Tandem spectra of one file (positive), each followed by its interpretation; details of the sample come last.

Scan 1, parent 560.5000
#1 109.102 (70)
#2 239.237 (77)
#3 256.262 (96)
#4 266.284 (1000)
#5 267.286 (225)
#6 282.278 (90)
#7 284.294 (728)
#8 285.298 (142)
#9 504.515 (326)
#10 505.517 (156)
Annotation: Low-mass fragments fit 109.102 C8H13+. Candidate ion formulas, none certain: C36H66NO3+, score 0.43. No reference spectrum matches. Retention 9.8 min.

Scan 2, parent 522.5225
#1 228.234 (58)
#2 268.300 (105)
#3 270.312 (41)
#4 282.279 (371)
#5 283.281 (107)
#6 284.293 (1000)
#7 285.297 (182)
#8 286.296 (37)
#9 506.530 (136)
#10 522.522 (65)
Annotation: Best ion formula, uncertain: C34H68NO2+. Retention 9.8 min.
Assigned peaks: 228.234: C14H30NO+ | 268.300: C18H38N+ | 282.279: C18H36NO+ | 284.293: C18H38NO+ | 522.522: C34H68NO2+ (precursor)

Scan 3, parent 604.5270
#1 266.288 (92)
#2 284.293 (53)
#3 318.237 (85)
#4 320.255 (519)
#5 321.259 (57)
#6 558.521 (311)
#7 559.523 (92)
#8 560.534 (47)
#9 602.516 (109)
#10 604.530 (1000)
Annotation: Best ion formula, uncertain: C38H70NO4+. A better scan would help confirm this. Retention 9.8 min.

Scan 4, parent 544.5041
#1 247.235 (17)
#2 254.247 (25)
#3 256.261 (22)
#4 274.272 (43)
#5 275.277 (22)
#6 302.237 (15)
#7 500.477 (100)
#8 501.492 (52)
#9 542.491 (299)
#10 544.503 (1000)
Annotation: Best ion formula, uncertain: C34H67NNaO2+. This ion alone may not settle the call. Retention 9.9 min.

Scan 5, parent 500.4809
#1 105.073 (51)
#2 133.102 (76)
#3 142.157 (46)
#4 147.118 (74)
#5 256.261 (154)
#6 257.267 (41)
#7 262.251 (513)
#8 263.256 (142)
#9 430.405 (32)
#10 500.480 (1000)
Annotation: Low-mass fragments fit 147.118 C11H15+, 133.102 C10H13+. No confident formula. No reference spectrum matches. Retention 9.9 min.

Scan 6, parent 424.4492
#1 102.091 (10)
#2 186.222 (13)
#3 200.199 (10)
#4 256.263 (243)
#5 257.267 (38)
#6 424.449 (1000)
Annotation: Likely formula C28H57NO ([M+H]+, ion C28H58NO+). Likely class: Fatty Acyls. Retention 9.9 min.
Assigned peaks: 186.222: C12H28N+ | 256.263: C16H34NO+ | 424.449: C28H58NO+ (precursor)
Candidates for C28H57NO [M+H]+, with the chance of each: N-dodecylhexadecanamide, CCCCCCCCCCCCCCCC(=O)NCCCCCCCCCCCC 46% | other 54%

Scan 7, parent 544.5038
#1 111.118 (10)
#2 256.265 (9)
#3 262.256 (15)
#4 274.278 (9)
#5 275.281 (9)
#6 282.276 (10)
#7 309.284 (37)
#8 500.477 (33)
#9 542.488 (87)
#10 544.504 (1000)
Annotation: Best ion formula, uncertain: C34H67NNaO2+. This ion alone may not settle the call. Retention 9.9 min.

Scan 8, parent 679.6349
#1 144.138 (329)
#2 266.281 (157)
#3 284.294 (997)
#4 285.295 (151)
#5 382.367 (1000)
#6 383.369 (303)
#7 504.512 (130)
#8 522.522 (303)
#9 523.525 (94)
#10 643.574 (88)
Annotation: Candidate ion formulas, none certain: C42H83N2O4+, score 0.48. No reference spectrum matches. Retention 10.0 min.

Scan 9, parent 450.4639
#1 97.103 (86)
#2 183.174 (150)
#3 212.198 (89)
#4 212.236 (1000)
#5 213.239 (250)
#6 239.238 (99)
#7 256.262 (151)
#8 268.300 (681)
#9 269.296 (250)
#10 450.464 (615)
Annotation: Best ion formula, uncertain: C30H60NO+. A better scan would help confirm this. Retention 10.0 min.

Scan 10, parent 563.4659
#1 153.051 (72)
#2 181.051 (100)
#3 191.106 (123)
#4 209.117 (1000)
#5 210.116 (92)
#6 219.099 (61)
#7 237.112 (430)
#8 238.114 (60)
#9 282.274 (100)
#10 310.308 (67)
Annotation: Likely formula C35H62O5 ([M+H]+, ion C35H63O5+). A better scan would help confirm this. Retention 10.0 min.
Assigned peaks: 181.051: C9H9O4+ | 191.106: C12H15O2+ | 209.117: C12H17O3+ | 237.112: C13H17O4+

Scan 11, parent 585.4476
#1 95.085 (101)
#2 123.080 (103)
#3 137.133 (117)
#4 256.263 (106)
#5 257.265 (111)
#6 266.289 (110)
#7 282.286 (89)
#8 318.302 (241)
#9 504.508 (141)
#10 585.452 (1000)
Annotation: Composition C35H62NaO5+; not identified further. This ion alone may not settle the call. Retention 10.0 min.

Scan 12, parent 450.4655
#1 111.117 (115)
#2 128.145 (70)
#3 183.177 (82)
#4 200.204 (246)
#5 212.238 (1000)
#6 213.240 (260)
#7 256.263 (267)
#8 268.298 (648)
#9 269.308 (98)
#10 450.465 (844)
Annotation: Best ion formula, uncertain: C30H60NO+. Retention 10.0 min.
Assigned peaks: 111.117: C8H15+ | 212.238: C14H30N+ | 256.263: C16H34NO+ | 450.465: C30H60NO+ (precursor)
Candidates for C30H59NO [M+H]+, with the chance of each: N-[(Z)-octadec-9-enyl]dodecanamide, CCCCCCCCC=CCCCCCCCCNC(=O)CCCCCCCCCCC 38% | other 62%

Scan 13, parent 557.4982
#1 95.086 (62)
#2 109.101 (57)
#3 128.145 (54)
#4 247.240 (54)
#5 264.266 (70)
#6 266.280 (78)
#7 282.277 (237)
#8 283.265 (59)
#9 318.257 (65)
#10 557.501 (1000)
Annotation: Low-mass fragments fit 128.145 C8H18N+, 95.086 C7H11+. No confident formula. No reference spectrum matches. Retention 10.1 min.

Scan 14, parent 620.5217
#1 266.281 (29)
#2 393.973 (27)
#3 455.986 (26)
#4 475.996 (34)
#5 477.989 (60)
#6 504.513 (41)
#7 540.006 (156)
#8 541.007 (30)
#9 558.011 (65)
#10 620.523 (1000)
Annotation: No confident formula. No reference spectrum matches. Retention 10.2 min.

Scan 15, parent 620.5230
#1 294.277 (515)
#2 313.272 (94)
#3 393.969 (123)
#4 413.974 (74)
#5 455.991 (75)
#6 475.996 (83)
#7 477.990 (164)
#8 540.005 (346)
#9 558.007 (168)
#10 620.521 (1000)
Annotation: No confident formula. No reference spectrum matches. Retention 10.2 min.

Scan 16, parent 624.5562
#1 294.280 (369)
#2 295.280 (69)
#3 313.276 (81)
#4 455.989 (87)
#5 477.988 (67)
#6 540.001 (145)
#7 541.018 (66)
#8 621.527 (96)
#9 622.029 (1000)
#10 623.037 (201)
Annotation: Best ion formula, uncertain: C38H74NO5+. Some main peaks are unassigned, so the spectrum may be mixed. Retention 10.2 min.

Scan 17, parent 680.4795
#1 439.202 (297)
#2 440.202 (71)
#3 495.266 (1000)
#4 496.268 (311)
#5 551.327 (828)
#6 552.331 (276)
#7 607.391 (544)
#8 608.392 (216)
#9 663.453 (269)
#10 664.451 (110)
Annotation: Best ion formula, uncertain: C42H67NO4P+. Likely class: Organic phosphoric acids and derivatives. Retention 10.3 min.
Assigned peaks: 439.202: C26H32O4P+ | 495.266: C30H40O4P+ | 551.327: C34H48O4P+ | 607.391: C38H56O4P+ | 663.453: C42H64O4P+ | 664.451: C41H63NO4P+

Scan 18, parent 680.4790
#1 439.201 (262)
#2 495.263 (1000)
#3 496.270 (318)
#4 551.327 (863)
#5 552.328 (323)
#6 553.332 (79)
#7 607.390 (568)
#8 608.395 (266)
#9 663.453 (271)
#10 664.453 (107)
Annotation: Best ion formula, uncertain: C42H67NO4P+. Likely class: Organic phosphoric acids and derivatives. Retention 10.3 min.
Assigned peaks: 439.201: C26H32O4P+ | 495.263: C30H40O4P+ | 551.327: C34H48O4P+ | 607.390: C38H56O4P+ | 663.453: C42H64O4P+ | 664.453: C41H63NO4P+

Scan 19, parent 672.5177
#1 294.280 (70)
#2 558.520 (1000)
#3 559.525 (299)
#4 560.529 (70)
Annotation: Likely inorganic or metal-containing ion. Retention 10.3 min.

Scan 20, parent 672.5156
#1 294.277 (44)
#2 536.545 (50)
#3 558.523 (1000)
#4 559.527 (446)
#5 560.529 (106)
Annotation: Likely inorganic or metal-containing ion. Retention 10.3 min.

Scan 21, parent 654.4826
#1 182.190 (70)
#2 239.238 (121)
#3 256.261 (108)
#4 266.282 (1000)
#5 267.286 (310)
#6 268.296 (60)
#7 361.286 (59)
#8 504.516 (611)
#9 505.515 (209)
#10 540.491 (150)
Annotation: No confident formula. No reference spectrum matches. Retention 10.4 min.

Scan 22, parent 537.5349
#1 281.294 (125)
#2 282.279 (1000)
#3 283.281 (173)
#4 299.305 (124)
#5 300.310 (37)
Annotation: Tentatively N-[2-(hexadecanoylamino)ethyl]hexadecanamide, CCCCCCCCCCCCCCCC(=O)NCCNC(=O)CCCCCCCCCCCCCCC or a related isomer (C34H68N2O2, [M+H]+). Likely class: Fatty Acyls. Retention 10.4 min.
Assigned peaks: 281.294: C18H37N2+ | 282.279: C18H36NO+ | 299.305: C18H39N2O+
Candidates for C34H68N2O2 [M+H]+, with the chance of each: N-[2-(hexadecanoylamino)ethyl]hexadecanamide, CCCCCCCCCCCCCCCC(=O)NCCNC(=O)CCCCCCCCCCCCCCC 68% | other 32%

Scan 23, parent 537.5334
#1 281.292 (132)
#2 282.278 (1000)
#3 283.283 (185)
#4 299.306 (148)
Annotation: Tentatively N-[2-(hexadecanoylamino)ethyl]hexadecanamide, CCCCCCCCCCCCCCCC(=O)NCCNC(=O)CCCCCCCCCCCCCCC or a related isomer (C34H68N2O2, [M+H]+). Likely class: Fatty Acyls. Retention 10.5 min.
Assigned peaks: 282.278: C18H36NO+ | 299.306: C18H39N2O+
Candidates for C34H68N2O2 [M+H]+, with the chance of each: N-[2-(hexadecanoylamino)ethyl]hexadecanamide, CCCCCCCCCCCCCCCC(=O)NCCNC(=O)CCCCCCCCCCCCCCC 68% | other 32%

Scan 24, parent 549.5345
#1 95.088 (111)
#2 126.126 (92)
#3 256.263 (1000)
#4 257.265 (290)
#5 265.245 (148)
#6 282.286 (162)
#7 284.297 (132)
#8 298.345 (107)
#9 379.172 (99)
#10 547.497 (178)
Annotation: Candidate ion formulas, none certain: C35H69N2O2+, score 0.13. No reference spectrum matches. Retention 10.5 min.

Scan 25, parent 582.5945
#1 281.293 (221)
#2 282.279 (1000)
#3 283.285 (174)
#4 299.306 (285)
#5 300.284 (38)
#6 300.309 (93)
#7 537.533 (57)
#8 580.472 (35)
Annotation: Tentatively N-[2-(hexadecanoylamino)ethyl]octadecanamide, CCCCCCCCCCCCCCCCCC(=O)NCCNC(=O)CCCCCCCCCCCCCCC or a related isomer (C36H72N2O2, [M+NH4]+). Retention 10.5 min.
Assigned peaks: 281.293: C18H37N2+ | 282.279: C18H36NO+ | 299.306: C18H39N2O+ | 537.533: C34H69N2O2+
Candidates for C36H72N2O2 [M+NH4]+, with the chance of each: N-[2-(hexadecanoylamino)ethyl]octadecanamide, CCCCCCCCCCCCCCCCCC(=O)NCCNC(=O)CCCCCCCCCCCCCCC 69% | other 31%

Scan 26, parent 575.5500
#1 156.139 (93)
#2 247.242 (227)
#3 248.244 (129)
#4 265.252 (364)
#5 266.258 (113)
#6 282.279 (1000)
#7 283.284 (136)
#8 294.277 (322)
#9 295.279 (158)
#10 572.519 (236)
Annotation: Best ion formula, uncertain: C37H71N2O2+. Retention 10.5 min.
Assigned peaks: 156.139: C9H18NO+ | 247.242: C18H31+ | 265.252: C18H33O+ | 282.279: C18H36NO+
Candidates for C37H70N2O2 [M+H]+, with the chance of each: N-[[[(E)-octadec-9-enoyl]amino]methyl]octadec-9-enamide, CCCCCCCCC=CCCCCCCCC(=O)NCNC(=O)CCCCCCCC=CCCCCCCCC 45% | other 55%

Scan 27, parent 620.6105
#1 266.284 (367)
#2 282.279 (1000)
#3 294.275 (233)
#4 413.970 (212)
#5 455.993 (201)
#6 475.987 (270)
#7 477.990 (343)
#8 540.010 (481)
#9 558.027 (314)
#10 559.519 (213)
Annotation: No confident formula. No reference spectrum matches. Retention 10.5 min.

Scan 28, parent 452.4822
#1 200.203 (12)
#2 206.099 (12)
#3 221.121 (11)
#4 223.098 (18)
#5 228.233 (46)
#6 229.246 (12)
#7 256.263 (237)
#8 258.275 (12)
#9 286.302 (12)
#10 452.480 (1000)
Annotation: Likely formula C30H61NO ([M+H]+, ion C30H62NO+). Likely class: Fatty Acyls. Retention 10.6 min.
Assigned peaks: 200.203: C12H26NO+ | 228.233: C14H30NO+ | 256.263: C16H34NO+ | 452.480: C30H62NO+ (precursor)
Candidates for C30H61NO [M+H]+, with the chance of each: N-tetradecylhexadecanamide, CCCCCCCCCCCCCCCC(=O)NCCCCCCCCCCCCCC 45% | N-octadecyldodecanamide, CCCCCCCCCCCCCCCCCCNC(=O)CCCCCCCCCCC 9% | N-hexadecyltetradecanamide, CCCCCCCCCCCCCCCCNC(=O)CCCCCCCCCCCCC 6% | other 40%

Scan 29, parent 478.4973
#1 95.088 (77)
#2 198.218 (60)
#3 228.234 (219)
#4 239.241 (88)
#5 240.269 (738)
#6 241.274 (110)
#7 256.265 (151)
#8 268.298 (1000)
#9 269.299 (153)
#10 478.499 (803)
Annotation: Best ion formula, uncertain: C32H64NO+. Retention 10.6 min.
Assigned peaks: 228.234: C14H30NO+ | 240.269: C16H34N+ | 256.265: C16H34NO+ | 268.298: C18H38N+ | 478.499: C32H64NO+ (precursor)
Candidates for C32H63NO [M+H]+, with the chance of each: N-[(Z)-octadec-9-enyl]tetradecanamide, CCCCCCCCC=CCCCCCCCCNC(=O)CCCCCCCCCCCCC 16% | N-[(Z)-hexadec-9-enyl]hexadecanamide, CCCCCCC=CCCCCCCCCNC(=O)CCCCCCCCCCCCCCC 6% | other 78%

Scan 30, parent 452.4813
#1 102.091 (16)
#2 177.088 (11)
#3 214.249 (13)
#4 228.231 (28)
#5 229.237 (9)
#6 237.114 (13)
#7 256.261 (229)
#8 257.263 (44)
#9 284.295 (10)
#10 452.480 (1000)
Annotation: Best ion formula, uncertain: C30H62NO+. A better scan would help confirm this. Retention 10.6 min.

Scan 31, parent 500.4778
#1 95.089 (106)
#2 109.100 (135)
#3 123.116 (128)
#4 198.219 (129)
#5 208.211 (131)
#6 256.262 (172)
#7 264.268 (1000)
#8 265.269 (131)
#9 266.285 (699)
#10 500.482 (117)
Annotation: Likely formula C32H63NO ([M+Na]+, ion C32H63NNaO+). This ion alone may not settle the call. Retention 10.7 min.
Assigned peaks: 266.285: C18H36N+ | 500.482: C32H63NNaO+ (precursor)

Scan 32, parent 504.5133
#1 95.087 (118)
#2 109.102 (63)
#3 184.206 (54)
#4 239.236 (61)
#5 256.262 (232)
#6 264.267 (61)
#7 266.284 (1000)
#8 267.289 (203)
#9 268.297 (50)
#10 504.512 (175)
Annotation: Tentatively N-[(9Z,12Z)-octadeca-9,12-dienyl]hexadecanamide, CCCCCC=CCC=CCCCCCCCCNC(=O)CCCCCCCCCCCCCCC or a related isomer (C34H65NO, [M+H]+). Likely class: Fatty Acyls. Retention 10.8 min.
Assigned peaks: 95.087: C7H11+ | 109.102: C8H13+ | 184.206: C12H26N+ | 239.236: C16H31O+ | 256.262: C16H34NO+ | 264.267: C18H34N+ | 266.284: C18H36N+ | 504.512: C34H66NO+ (precursor)
Candidates for C34H65NO [M+H]+, with the chance of each: N-[(9Z,12Z)-octadeca-9,12-dienyl]hexadecanamide, CCCCCC=CCC=CCCCCCCCCNC(=O)CCCCCCCCCCCCCCC 37% | other 63%

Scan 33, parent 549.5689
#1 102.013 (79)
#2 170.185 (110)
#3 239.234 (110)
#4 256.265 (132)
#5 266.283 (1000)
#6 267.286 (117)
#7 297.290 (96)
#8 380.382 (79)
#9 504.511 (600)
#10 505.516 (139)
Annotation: Precursor loses C2H7N to 504.511. Candidate ion formulas, none certain: C36H73N2O+, score 0.16. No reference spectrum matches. Retention 10.8 min.

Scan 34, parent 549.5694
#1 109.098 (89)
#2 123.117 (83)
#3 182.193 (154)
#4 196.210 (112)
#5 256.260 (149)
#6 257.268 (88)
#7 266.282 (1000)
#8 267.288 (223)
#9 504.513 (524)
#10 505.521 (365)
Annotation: Precursor loses C2H7N to 504.513. No confident formula. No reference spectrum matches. Retention 10.9 min.

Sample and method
Species: Bacillus subtilis
Instrument: maXis
Strain: EA-CB0015
Run type: standard
Data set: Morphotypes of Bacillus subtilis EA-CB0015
